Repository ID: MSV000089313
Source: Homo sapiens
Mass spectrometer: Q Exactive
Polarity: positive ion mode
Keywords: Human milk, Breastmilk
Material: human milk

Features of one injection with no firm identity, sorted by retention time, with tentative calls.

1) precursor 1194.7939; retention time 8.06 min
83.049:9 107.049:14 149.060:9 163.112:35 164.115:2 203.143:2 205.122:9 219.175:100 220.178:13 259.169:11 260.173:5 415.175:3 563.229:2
Small ions: 163.112 C11H15O+, 107.049 C7H7O+, 83.049 C5H7O+. No formula scored well. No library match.

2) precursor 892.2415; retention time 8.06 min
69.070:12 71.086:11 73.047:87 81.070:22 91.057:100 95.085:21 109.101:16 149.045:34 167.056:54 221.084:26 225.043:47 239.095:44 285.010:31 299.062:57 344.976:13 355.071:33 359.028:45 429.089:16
Likely siloxane background ion. Confidence 0.95.

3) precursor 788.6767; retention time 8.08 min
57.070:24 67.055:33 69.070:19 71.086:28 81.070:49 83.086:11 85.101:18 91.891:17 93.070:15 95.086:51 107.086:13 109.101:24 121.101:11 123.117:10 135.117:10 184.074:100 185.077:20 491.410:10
Small ions: 135.117 C10H15+, 123.117 C9H15+, 121.101 C9H13+, 109.101 C8H13+, 107.086 C8H11+, 95.086 C7H11+, 93.070 C7H9+, 85.101 C6H13+, 83.086 C6H11+, 81.070 C6H9+, 71.086 C5H11+, 69.070 C5H9+, 67.055 C5H7+, 57.070 C4H9+. No formula scored well. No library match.
